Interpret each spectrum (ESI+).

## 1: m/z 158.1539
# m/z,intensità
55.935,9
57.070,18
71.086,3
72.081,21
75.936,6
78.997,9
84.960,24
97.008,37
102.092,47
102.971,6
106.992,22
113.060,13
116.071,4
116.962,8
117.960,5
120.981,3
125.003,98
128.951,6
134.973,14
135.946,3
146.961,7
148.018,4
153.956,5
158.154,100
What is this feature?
Likely formula C9H19NO ([M+H]+, ion C9H20NO+). RT 880 s.

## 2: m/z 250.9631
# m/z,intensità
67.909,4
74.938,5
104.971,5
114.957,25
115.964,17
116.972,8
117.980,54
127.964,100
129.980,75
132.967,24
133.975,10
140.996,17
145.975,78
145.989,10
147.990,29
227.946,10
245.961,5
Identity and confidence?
Likely inorganic or metal-containing ion. RT 880 s.

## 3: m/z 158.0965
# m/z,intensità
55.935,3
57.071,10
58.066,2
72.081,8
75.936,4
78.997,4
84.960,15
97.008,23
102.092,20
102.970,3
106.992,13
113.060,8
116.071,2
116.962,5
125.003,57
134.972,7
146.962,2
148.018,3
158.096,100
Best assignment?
Ion formula probably C11H12N+. May be an in-source fragment. RT 881 s.

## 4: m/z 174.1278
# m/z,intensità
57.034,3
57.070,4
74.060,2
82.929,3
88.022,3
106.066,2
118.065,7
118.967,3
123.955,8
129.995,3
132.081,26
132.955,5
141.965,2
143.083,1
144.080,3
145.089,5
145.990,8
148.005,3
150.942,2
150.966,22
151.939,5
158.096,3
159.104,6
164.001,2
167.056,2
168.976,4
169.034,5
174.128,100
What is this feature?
Likely formula C12H15N ([M+H]+, ion C12H16N+). RT 884 s.

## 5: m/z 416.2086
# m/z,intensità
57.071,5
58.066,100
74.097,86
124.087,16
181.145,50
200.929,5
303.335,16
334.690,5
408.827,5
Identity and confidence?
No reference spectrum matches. Formula: undetermined. Fragments with one fitting formula: 124.087 C6H10N3+, 74.097 C4H12N+. RT 876 s.

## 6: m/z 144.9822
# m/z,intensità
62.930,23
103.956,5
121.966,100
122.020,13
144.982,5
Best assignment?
Likely inorganic or metal-containing ion. RT 882 s.

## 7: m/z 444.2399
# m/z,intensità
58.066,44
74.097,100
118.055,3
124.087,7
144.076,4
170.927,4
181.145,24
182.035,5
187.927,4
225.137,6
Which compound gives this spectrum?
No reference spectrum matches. Formula: undetermined. Fragments with one fitting formula: 124.087 C6H10N3+, 74.097 C4H12N+. RT 876 s.

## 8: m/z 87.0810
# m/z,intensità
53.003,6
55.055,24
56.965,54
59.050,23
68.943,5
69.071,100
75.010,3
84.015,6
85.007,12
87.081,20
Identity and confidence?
Likely formula C5H10O ([M+H]+, ion C5H11O+). RT 881 s.
Peak assignments: 55.055 = C4H7+ (CH4O lost); 59.050 = C3H7O+ (C2H4 lost); 69.071 = C5H9+ (H2O lost); 87.081 = C5H11O+ precursor
Chance of each structure for C5H10O [M+H]+: Pentanal, CCCCC=O, p=20%; Cyclopentanol, OC1CCCC1, p=6%; 1-Penten-3-ol, C=CC(O)CC, p=5%; Tetrahydropyran, C1CCOCC1, p=5%; other, p=64%

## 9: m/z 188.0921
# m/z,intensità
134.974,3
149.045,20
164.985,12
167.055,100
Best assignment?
Likely siloxane background ion. RT 877 s.

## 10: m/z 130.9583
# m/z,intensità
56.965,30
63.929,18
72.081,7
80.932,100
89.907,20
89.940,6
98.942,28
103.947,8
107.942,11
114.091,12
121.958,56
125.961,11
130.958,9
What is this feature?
Likely inorganic or metal-containing ion. RT 879 s.

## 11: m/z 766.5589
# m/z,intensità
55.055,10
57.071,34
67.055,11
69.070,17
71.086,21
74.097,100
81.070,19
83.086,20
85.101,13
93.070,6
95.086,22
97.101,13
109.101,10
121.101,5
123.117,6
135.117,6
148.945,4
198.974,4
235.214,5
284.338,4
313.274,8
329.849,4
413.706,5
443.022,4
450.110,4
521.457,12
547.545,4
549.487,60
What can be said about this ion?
Ion formula probably C40H81NO10P+. RT 875 s.
Peak assignments: 55.055 = C4H7+; 57.071 = C4H9+; 67.055 = C5H7+; 69.070 = C5H9+; 71.086 = C5H11+; 81.070 = C6H9+; 83.086 = C6H11+; 85.101 = C6H13+; 93.070 = C7H9+; 95.086 = C7H11+; 97.101 = C7H13+; 109.101 = C8H13+; 121.101 = C9H13+; 123.117 = C9H15+; 135.117 = C10H15+; 313.274 = C19H37O3+; 521.457 = C33H61O4+; 547.545 = C37H71O2+; 549.487 = C35H65O4+

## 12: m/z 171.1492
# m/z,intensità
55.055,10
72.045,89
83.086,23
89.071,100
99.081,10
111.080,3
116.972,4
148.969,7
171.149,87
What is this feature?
Likely formula C9H18N2O ([M+H]+, ion C9H19N2O+). RT 876 s.
Peak assignments: 55.055 = C4H7+; 72.045 = C3H6NO+ (C6H13N lost); 83.086 = C6H11+ (C3H8N2O lost); 89.071 = C3H9N2O+ (C6H10 lost); 99.081 = C6H11O+ (C3H8N2 lost); 171.149 = C9H19N2O+ precursor
Chance of each structure for C9H18N2O [M+H]+: 3-Cyclohexyl-1,1-dimethylurea, CN(C)C(=O)NC1CCCCC1, p=28%; other, p=72%

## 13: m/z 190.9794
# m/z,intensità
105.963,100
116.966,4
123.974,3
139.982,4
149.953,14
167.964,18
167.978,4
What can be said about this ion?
Likely inorganic or metal-containing ion. RT 880 s.

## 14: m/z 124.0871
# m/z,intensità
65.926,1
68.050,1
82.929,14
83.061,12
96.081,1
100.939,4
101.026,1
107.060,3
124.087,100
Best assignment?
Ion formula probably C6H10N3+. RT 883 s.

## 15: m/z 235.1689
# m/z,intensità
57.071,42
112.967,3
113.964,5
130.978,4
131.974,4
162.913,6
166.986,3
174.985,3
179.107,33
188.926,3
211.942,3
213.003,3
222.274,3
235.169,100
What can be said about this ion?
Tentatively 3,5-Ditert-butyl-4-hydroxybenzaldehyde, CC(C)(C)c1cc(C=O)cc(C(C)(C)C)c1O or a related isomer (C15H22O2, [M+H]+). RT 875 s.
Peak assignments: 57.071 = C4H9+; 179.107 = C11H15O2+ (C4H8 lost); 235.169 = C15H23O2+ precursor
Chance of each structure for C15H22O2 [M+H]+: 3,5-Ditert-butyl-4-hydroxybenzaldehyde, CC(C)(C)c1cc(C=O)cc(C(C)(C)C)c1O, p=34%; 3,5-Di-tert-butylsalicylaldehyde, CC(C)(C)c1cc(C=O)c(O)c(C(C)(C)C)c1, p=7%; other, p=59%

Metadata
Species: Escherichia coli
Acquired on: Q Exactive HF
Study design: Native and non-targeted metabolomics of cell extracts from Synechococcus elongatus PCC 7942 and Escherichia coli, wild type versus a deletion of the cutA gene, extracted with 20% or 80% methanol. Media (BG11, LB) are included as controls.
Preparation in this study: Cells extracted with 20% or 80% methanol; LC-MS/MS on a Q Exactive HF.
Genotype: cutA deletion
Extract: 80% methanol
Project: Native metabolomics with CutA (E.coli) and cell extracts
